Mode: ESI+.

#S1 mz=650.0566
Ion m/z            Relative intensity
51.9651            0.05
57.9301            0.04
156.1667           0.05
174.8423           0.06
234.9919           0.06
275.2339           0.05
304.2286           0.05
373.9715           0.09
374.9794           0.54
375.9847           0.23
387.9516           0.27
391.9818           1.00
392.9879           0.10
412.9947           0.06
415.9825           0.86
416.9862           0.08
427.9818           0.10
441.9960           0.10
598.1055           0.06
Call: Reads as inorganic or metal-containing ion. RT 107 s.

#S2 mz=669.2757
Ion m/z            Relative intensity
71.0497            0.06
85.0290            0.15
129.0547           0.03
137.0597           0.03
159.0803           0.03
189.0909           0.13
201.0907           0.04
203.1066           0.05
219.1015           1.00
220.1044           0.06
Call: Fragments with one fitting formula: 85.0290 C4H5O2+, 71.0497 C4H7O+. Formula: undetermined. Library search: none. RT 110 s.

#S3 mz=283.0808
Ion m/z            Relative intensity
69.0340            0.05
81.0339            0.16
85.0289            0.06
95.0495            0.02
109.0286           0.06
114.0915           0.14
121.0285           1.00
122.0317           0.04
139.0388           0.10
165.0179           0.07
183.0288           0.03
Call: Fragments with one fitting formula: 139.0388 C7H7O3+, 109.0286 C6H5O2+, 85.0289 C4H5O2+, 81.0339 C5H5O+, 69.0340 C4H5O+. Formula: undetermined. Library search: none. RT 113 s.

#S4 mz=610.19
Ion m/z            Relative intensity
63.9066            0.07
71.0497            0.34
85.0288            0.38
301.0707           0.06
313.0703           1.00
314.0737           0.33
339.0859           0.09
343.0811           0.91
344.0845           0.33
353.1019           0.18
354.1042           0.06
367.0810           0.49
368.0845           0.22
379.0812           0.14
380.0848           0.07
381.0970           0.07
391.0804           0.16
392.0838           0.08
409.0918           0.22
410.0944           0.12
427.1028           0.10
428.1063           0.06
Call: Fragments with one fitting formula: 85.0288 C4H5O2+, 71.0497 C4H7O+. Formula: undetermined. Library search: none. RT 118 s.

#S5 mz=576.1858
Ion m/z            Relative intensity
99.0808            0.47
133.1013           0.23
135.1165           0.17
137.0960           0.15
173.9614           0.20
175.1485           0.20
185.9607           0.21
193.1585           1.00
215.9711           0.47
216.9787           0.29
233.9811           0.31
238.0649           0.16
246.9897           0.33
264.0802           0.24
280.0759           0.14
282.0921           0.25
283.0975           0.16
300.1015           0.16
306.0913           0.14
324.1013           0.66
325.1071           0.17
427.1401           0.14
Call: Fragments with one fitting formula: 137.0960 C9H13O+, 99.0808 C6H11O+. Formula: undetermined. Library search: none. RT 123 s.

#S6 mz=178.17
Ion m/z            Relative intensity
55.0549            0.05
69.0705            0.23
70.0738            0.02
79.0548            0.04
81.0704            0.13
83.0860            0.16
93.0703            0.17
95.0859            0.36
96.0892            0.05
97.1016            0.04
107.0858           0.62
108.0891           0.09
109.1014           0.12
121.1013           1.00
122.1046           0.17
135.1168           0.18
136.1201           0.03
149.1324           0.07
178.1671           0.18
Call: Fragments with one fitting formula: 149.1324 C11H17+, 109.1014 C8H13+, 107.0858 C8H11+. Formula: undetermined. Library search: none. RT 124 s.

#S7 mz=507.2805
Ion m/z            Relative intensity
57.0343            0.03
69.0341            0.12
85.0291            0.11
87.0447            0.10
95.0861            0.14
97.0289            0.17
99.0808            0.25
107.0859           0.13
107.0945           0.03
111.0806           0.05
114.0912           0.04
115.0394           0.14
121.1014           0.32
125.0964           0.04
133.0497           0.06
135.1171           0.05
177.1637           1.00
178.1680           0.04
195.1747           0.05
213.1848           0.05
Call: Fragments with one fitting formula: 133.0497 C5H9O4+, 115.0394 C5H7O3+, 111.0806 C7H11O+, 107.0859 C8H11+, 99.0808 C6H11O+, 97.0289 C5H5O2+, 95.0861 C7H11+, 87.0447 C4H7O2+, 69.0341 C4H5O+. Formula: undetermined. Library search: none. RT 124 s.

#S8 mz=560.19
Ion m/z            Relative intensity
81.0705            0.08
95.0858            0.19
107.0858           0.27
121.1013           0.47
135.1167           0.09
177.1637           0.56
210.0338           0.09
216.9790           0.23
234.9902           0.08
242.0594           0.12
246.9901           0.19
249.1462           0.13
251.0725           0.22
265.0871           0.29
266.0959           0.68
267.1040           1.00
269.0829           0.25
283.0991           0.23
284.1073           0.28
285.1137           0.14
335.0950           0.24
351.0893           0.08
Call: Fragments with one fitting formula: 107.0858 C8H11+, 95.0858 C7H11+. Formula: undetermined. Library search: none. RT 125 s.

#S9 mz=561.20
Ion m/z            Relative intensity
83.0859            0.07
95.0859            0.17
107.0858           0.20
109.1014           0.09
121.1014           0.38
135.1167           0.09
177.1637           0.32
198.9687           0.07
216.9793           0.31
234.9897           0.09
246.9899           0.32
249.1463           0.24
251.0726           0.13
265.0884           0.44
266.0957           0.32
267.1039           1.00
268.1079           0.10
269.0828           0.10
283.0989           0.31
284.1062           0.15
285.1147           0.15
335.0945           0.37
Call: Fragments with one fitting formula: 109.1014 C8H13+, 107.0858 C8H11+, 95.0859 C7H11+, 83.0859 C6H11+. Formula: undetermined. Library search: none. RT 125 s.

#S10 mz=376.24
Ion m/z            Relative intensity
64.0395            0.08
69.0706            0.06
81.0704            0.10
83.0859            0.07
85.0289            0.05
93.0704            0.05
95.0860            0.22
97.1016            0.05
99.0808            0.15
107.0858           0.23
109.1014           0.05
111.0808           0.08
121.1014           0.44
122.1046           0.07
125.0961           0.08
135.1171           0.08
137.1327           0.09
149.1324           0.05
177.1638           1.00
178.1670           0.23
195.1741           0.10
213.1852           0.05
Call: C19H35O7+; most likely C19H34O7 as [M+H]+. No structure assigned. What was isolated is the M+1 isotope of that ion. RT 125 s.

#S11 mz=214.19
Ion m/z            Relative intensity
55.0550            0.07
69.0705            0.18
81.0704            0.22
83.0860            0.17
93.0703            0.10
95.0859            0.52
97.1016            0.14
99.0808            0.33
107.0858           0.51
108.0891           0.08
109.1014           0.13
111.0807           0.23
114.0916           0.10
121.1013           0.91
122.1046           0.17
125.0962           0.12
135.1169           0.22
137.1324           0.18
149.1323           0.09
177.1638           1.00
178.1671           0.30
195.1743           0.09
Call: Fragments with one fitting formula: 137.1324 C10H17+, 125.0962 C8H13O+, 114.0916 C6H12NO+, 111.0807 C7H11O+, 109.1014 C8H13+, 99.0808 C6H11O+, 97.1016 C7H13+, 95.0859 C7H11+, 83.0860 C6H11+, 81.0704 C6H9+, 69.0705 C5H9+. Formula: undetermined. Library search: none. RT 125 s.

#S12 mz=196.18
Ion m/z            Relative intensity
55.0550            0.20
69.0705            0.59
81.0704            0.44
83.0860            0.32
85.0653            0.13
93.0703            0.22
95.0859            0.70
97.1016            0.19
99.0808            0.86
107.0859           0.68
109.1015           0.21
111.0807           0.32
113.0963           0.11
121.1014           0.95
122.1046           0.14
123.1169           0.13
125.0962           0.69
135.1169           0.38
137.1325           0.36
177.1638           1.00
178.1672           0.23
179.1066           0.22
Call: Fragments with one fitting formula: 137.1325 C10H17+, 123.1169 C9H15+, 109.1015 C8H13+, 107.0859 C8H11+, 97.1016 C7H13+, 95.0859 C7H11+, 93.0703 C7H9+, 83.0860 C6H11+, 81.0704 C6H9+, 69.0705 C5H9+. Formula: undetermined. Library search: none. RT 125 s.

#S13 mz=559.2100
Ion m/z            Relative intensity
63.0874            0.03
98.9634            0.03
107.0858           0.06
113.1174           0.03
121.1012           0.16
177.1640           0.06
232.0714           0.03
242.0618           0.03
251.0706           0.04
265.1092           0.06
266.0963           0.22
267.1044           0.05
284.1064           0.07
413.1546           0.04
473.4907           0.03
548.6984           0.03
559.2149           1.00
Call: Fragments with one fitting formula: 107.0858 C8H11+. Formula: undetermined. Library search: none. RT 126 s.

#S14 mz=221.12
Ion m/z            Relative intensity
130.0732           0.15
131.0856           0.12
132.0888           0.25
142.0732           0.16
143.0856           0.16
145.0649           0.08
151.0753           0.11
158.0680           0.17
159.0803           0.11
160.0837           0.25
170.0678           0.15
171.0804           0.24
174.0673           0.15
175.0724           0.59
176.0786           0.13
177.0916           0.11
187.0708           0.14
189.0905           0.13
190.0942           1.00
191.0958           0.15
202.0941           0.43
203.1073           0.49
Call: Formula: undetermined. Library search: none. RT 130 s.

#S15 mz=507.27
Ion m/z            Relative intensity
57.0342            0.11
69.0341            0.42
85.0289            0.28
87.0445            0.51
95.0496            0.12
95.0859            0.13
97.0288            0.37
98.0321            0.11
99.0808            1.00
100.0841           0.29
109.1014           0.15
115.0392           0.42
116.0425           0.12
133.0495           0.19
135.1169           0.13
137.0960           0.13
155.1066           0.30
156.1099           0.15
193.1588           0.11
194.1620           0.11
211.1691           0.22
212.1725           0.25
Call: Fragments with one fitting formula: 155.1066 C9H15O2+, 137.0960 C9H13O+, 115.0392 C5H7O3+, 109.1014 C8H13+, 99.0808 C6H11O+, 97.0288 C5H5O2+, 95.0859 C7H11+, 95.0496 C6H7O+, 87.0445 C4H7O2+, 85.0289 C4H5O2+, 69.0341 C4H5O+. Formula: undetermined. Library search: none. RT 132 s.

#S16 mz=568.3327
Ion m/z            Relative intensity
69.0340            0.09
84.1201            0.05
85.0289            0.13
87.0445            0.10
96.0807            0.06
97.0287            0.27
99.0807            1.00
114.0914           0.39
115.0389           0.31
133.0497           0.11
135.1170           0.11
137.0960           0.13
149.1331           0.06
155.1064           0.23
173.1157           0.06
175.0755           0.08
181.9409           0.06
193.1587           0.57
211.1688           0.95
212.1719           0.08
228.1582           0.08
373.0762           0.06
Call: Fragments with one fitting formula: 155.1064 C9H15O2+, 149.1331 C11H17+, 137.0960 C9H13O+, 133.0497 C5H9O4+, 115.0389 C5H7O3+, 114.0914 C6H12NO+, 99.0807 C6H11O+, 97.0287 C5H5O2+, 96.0807 C6H10N+, 87.0445 C4H7O2+, 85.0289 C4H5O2+, 69.0340 C4H5O+. Formula: undetermined. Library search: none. RT 132 s.

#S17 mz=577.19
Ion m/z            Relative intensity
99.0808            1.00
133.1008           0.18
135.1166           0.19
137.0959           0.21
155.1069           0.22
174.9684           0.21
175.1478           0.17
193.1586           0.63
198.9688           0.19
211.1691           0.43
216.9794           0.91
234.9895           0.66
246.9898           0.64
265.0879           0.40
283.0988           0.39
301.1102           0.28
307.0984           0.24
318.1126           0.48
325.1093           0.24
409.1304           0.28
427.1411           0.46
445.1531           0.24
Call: Fragments with one fitting formula: 155.1069 C9H15O2+, 137.0959 C9H13O+, 99.0808 C6H11O+. Formula: undetermined. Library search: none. RT 133 s.

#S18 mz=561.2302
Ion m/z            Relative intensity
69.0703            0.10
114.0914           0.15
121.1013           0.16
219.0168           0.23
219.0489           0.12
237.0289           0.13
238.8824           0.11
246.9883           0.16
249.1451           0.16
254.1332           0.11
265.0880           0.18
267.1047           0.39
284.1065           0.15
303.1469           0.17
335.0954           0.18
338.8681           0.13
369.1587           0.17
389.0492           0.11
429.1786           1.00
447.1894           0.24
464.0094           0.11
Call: Fragments with one fitting formula: 114.0914 C6H12NO+, 69.0703 C5H9+. Formula: undetermined. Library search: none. RT 133 s.

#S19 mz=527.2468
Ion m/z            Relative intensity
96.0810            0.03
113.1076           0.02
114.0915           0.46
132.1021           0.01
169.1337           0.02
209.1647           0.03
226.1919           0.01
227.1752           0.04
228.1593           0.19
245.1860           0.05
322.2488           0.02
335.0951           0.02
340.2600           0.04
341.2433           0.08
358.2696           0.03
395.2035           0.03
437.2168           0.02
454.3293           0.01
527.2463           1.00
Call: Fragments with one fitting formula: 114.0915 C6H12NO+, 96.0810 C6H10N+. Formula: undetermined. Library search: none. RT 136 s.

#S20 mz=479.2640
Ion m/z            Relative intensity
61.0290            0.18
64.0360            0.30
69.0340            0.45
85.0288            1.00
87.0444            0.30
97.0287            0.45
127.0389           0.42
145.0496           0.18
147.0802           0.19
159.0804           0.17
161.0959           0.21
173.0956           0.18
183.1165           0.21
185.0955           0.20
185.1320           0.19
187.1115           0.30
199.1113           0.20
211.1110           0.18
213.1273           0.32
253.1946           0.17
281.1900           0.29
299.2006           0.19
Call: Fragments with one fitting formula: 161.0959 C11H13O+, 147.0802 C10H11O+, 145.0496 C6H9O4+, 127.0389 C6H7O3+, 97.0287 C5H5O2+, 87.0444 C4H7O2+, 85.0288 C4H5O2+, 69.0340 C4H5O+, 61.0290 C2H5O2+. Formula: undetermined. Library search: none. RT 140 s.

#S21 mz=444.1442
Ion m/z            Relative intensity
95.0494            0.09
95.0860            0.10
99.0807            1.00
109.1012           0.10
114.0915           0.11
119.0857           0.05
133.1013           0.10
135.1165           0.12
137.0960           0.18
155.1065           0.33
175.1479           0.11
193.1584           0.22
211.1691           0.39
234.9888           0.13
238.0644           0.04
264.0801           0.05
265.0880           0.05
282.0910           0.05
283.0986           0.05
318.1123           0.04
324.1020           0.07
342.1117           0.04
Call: Fragments with one fitting formula: 155.1065 C9H15O2+, 137.0960 C9H13O+, 114.0915 C6H12NO+, 109.1012 C8H13+, 99.0807 C6H11O+, 95.0860 C7H11+, 95.0494 C6H7O+. Formula: undetermined. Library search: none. RT 141 s.

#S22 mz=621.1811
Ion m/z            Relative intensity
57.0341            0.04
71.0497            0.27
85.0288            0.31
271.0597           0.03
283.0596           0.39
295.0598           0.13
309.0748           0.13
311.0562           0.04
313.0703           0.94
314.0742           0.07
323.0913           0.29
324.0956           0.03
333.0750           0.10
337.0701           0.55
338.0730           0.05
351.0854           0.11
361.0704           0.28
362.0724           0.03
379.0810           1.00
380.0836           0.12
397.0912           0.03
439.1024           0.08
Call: Fragments with one fitting formula: 85.0288 C4H5O2+, 71.0497 C4H7O+. Formula: undetermined. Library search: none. RT 147 s.

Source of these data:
Species: Euphorbiaceae
Acquired on: Q-Exactive Plus
Preparation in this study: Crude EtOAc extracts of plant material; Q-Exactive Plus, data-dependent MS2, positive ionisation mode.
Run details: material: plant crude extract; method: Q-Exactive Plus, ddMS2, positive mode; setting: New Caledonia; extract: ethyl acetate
Data set: New Caledonian Euphorbiaceae part1
Repository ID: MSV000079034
